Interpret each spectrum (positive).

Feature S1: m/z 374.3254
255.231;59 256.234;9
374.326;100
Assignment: [M]+ of C21H44NO4; a weak lead is bis(2-hydroxyethyl)-methyl-(2-tetradecanoyloxyethyl)azanium, CCCCCCCCCCCCCC(=O)OCC[N+](C)(CCO)CCO or something close to it. Elutes at 5.5 min.
Candidates for C21H44NO4 [M]+, with the chance of each: bis(2-hydroxyethyl)-methyl-(2-tetradecanoyloxyethyl)azanium, CCCCCCCCCCCCCC(=O)OCC[N+](C)(CCO)CCO 60%; not listed 40%
Peaks: 374.326 C21H44NO4+ precursor; 255.231 C16H31O2+

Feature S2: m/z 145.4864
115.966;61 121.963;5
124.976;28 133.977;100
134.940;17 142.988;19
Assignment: Likely inorganic or metal-containing ion. Elutes at 5.5 min.

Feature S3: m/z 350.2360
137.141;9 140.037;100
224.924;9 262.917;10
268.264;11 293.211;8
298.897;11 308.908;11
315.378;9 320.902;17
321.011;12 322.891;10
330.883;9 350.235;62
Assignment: [M+H]+ of C17H35NO4S; a weak lead is 2-[methyl(tetradecanoyl)amino]ethanesulfonic acid, CCCCCCCCCCCCCC(=O)N(C)CCS(=O)(=O)O or something close to it. A better scan would help confirm this. Elutes at 5.6 min.
Candidates for C17H35NO4S [M+H]+, with the chance of each: 2-[methyl(tetradecanoyl)amino]ethanesulfonic acid, CCCCCCCCCCCCCC(=O)N(C)CCS(=O)(=O)O 67%; not listed 33%
Peaks: 350.235 C17H36NO4S+ precursor; 293.211 C15H33O3S+ (loss of C2H3NO); 268.264 C17H34NO+ (loss of H2O3S); 140.037 C3H10NO3S+

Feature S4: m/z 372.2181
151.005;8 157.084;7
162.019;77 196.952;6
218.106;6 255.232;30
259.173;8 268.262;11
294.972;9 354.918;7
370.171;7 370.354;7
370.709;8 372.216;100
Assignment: [M+Na]+ of C17H35NO4S; a weak lead is 2-[methyl(tetradecanoyl)amino]ethanesulfonic acid, CCCCCCCCCCCCCC(=O)N(C)CCS(=O)(=O)O or something close to it. Elutes at 5.6 min.
Candidates for C17H35NO4S [M+Na]+, with the chance of each: 2-[methyl(tetradecanoyl)amino]ethanesulfonic acid, CCCCCCCCCCCCCC(=O)N(C)CCS(=O)(=O)O 60%; not listed 40%
Peaks: 372.216 C17H35NNaO4S+ precursor; 268.262 C17H34NO+; 259.173 C14H27O2S+; 255.232 C16H31O2+; 157.084 C6H14NaO3+; 151.005 C4H7O4S+

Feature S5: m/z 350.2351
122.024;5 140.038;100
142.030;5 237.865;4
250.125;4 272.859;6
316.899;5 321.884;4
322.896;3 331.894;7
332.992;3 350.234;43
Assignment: Best ion formula, uncertain: C17H36NO4S+. Elutes at 5.6 min.
Candidates for C17H35NO4S [M+H]+, with the chance of each: 2-[methyl(tetradecanoyl)amino]ethanesulfonic acid, CCCCCCCCCCCCCC(=O)N(C)CCS(=O)(=O)O 46%; not listed 54%
Peaks: 350.234 C17H36NO4S+ precursor; 140.038 C3H10NO3S+

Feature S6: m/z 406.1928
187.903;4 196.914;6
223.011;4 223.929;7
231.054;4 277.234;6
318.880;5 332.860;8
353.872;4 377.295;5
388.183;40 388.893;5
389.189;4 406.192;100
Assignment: Neutral losses: H2O to 388.183. Formula: undetermined. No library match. Elutes at 5.7 min.

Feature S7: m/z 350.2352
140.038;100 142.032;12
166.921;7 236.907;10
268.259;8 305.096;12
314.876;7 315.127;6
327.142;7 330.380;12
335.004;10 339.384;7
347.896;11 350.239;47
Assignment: [M+H]+ of C17H35NO4S; a weak lead is 2-[methyl(tetradecanoyl)amino]ethanesulfonic acid, CCCCCCCCCCCCCC(=O)N(C)CCS(=O)(=O)O or something close to it. A better scan would help confirm this. Elutes at 5.7 min.
Candidates for C17H35NO4S [M+H]+, with the chance of each: 2-[methyl(tetradecanoyl)amino]ethanesulfonic acid, CCCCCCCCCCCCCC(=O)N(C)CCS(=O)(=O)O 66%; not listed 34%
Peaks: 350.239 C17H36NO4S+ precursor; 142.032 C6H8NOS+; 140.038 C3H10NO3S+

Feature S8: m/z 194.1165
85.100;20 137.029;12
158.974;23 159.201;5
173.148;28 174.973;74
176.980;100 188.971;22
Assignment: Best ion formula, uncertain: C11H16NO2+. Some main peaks are unassigned, so the spectrum may be mixed. Elutes at 5.7 min.

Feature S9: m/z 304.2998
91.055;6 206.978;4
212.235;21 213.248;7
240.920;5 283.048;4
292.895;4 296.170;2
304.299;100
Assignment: Best ion formula, uncertain: C21H38N+. Elutes at 5.7 min.

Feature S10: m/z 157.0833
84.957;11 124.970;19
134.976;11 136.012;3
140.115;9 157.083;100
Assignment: Likely inorganic or metal-containing ion. A better scan would help confirm this. Elutes at 5.8 min.

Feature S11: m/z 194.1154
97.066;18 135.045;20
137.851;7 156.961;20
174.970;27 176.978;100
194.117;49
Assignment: Likely inorganic or metal-containing ion. A better scan would help confirm this. Elutes at 5.8 min.

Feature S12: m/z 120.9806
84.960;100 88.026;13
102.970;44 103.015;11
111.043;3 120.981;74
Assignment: Likely inorganic or metal-containing ion. A better scan would help confirm this. Elutes at 5.8 min.

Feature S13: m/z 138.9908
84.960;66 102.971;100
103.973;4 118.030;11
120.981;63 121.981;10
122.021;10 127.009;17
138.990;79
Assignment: Reads as calcium adduct ion (CaCH7O5+). Elutes at 5.8 min.

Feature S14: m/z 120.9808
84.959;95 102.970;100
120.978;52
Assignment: Likely inorganic or metal-containing ion. A better scan would help confirm this. Elutes at 5.8 min.

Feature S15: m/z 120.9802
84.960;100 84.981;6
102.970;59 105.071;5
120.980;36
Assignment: Reads as calcium adduct ion (CaCH5O4+). A better scan would help confirm this. Elutes at 5.8 min.

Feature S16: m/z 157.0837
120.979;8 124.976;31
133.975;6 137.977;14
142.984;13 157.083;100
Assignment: Likely inorganic or metal-containing ion. A better scan would help confirm this. Elutes at 5.9 min.

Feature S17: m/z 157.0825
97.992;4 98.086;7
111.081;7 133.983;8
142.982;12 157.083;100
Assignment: Likely inorganic or metal-containing ion. A better scan would help confirm this. Elutes at 5.9 min.

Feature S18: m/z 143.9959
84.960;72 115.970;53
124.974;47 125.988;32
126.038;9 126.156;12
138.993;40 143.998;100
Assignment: Likely inorganic or metal-containing ion. A better scan would help confirm this. Elutes at 5.9 min.

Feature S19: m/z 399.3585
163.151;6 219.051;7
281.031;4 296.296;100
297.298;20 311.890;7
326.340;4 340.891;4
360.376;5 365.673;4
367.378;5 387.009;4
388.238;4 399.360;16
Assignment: Best ion formula, uncertain: C23H47N2O3+. Elutes at 5.9 min.
Candidates for C23H46N2O3 [M+H]+, with the chance of each: pendecamaine, CCCCCCCCCCCCCCCC(=O)NCCC[N+](C)(C)CC(=O)[O-] 49%; not listed 51%
Peaks: 399.360 C23H47N2O3+ precursor; 326.340 C21H44NO+ (loss of C2H3NO2); 296.296 C19H38NO+

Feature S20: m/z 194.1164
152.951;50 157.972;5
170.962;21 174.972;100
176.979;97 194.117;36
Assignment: Best ion formula, uncertain: C11H16NO2+. A better scan would help confirm this. Some main peaks are unassigned, so the spectrum may be mixed. Elutes at 5.9 min.

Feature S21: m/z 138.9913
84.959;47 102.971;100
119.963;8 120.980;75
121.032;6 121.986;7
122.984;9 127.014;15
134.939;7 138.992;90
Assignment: Reads as calcium adduct ion (CaCH7O5+). Elutes at 5.9 min.

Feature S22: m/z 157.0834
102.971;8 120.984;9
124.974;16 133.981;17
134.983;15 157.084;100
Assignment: Likely inorganic or metal-containing ion. A better scan would help confirm this. Elutes at 5.9 min.

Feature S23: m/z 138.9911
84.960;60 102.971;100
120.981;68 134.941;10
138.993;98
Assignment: Reads as calcium adduct ion (CaCH7O5+). Elutes at 5.9 min.

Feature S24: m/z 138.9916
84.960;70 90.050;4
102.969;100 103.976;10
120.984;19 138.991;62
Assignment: Reads as calcium adduct ion (CaCH7O5+). Elutes at 6.0 min.

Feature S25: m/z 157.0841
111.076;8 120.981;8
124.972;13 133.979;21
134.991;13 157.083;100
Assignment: Likely inorganic or metal-containing ion. A better scan would help confirm this. Elutes at 6.0 min.

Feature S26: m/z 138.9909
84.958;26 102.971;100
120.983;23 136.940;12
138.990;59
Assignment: Reads as calcium adduct ion (CaCH7O5+). Elutes at 6.0 min.

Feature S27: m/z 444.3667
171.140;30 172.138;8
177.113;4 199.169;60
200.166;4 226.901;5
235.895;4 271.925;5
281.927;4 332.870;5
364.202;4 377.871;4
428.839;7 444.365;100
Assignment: Ranked ion formulas (unconfirmed): C25H50NO5+ (score 0.23, explains 39%). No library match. Elutes at 6.0 min.

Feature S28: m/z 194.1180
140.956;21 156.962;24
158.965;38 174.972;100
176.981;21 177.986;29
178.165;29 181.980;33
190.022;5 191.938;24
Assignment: Best ion formula, uncertain: C11H16NO2+. A better scan would help confirm this. Some main peaks are unassigned, so the spectrum may be mixed. Elutes at 6.0 min.

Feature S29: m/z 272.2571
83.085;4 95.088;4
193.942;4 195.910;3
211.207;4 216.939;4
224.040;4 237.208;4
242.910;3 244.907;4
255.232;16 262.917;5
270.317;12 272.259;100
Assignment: Best ion formula, uncertain: C16H34NO2+. Elutes at 6.1 min.

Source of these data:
Species: Homo sapiens
MS platform: maXis
Preparation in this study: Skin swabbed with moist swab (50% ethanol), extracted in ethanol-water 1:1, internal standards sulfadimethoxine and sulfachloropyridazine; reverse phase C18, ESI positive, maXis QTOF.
Sample: method: C18 reverse phase, ESI positive, maXis; extract: ethanol-water 1:1; clinical group: healthy; material: facial skin swab
Title: Shiseido skin samples
MassIVE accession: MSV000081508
